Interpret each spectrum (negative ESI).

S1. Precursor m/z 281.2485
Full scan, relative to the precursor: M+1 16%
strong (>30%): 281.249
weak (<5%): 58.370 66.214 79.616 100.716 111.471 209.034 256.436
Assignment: Ion formula C18H33O2-; adduct and structure open. A better scan would help confirm this. Retention time: 6.0 min. Energy setting: 30.

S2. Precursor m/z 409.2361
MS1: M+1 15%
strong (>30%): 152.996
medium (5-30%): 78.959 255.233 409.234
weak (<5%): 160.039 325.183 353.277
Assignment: Probably LPA 16:0, C19H39O7P, as [M-H]-. (p = 0.73). Retention time: 6.0 min. Energy setting: 30.

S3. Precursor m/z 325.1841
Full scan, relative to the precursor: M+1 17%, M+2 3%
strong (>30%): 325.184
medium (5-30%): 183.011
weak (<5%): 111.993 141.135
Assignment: Likely formula C18H30O3S ([M-H]-, ion C18H29O3S-). (p = 0.83). Retention time: 6.1 min. Energy setting: 30.
Possible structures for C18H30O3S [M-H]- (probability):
  Dodecylbenzenesulfonic acid, CCCCCCCCCCCCc1ccc(S(=O)(=O)O)cc1: 30%
  4-dodecan-3-ylbenzenesulfonic acid, CCCCCCCCCC(CC)c1ccc(S(=O)(=O)O)cc1: 10%
  2-dodecylbenzenesulfonic acid, CCCCCCCCCCCCc1ccccc1S(=O)(=O)O: 5%
  other: 55%

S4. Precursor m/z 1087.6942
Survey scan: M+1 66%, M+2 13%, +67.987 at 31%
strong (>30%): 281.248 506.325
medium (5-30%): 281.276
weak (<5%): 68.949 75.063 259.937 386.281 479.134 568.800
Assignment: Fragment formulas: 479.134 C26H23O9-, 281.248 C18H33O2-. Tentative composition C61H99O16-. (p = 0.51). Retention time: 6.1 min. Energy setting: 30.

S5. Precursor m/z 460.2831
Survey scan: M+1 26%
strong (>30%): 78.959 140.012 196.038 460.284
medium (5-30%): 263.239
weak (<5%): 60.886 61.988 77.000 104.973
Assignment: Fragments: 196.038 C5H11NO5P-, 78.959 O3P-. Tentatively the lipid LPE O-18:3 (C23H44NO6P, [M-H]-). (p = 0.60). Retention time: 6.1 min. Energy setting: 30.

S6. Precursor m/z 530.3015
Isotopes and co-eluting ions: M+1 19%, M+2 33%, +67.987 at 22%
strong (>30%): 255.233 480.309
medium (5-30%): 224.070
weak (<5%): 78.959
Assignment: Probably LPC 16:0, C24H50NO7P, as [M+Cl]-. (p = 0.84). Retention time: 6.1 min. Energy setting: 30.

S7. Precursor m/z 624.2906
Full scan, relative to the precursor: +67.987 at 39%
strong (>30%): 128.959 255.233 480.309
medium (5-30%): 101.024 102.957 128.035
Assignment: No confident formula. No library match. Retention time: 6.1 min. Energy setting: 30.

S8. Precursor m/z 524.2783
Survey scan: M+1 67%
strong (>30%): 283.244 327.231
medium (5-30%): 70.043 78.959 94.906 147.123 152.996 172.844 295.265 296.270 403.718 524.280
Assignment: No confident formula. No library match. Retention time: 6.2 min. Energy setting: 30.

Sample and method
Acquired on: Thermo Q Exactive Orbitrap
Study design: Heart lipidomics of wild type and CHCHD10 S55L heterozygous knock-in mice fed a control or high fat diet from in utero until 75 days. The study tests how high fat diet alters the heart lipid profile in mutant versus wild type mice.
Method: negative mode
Run type: pooled QC
Sample: sample source: Heart; material: Heart; treatment: Control Diet
Study: Effect of high fat diet on heart lipidome in CHCHD10 mutant mice
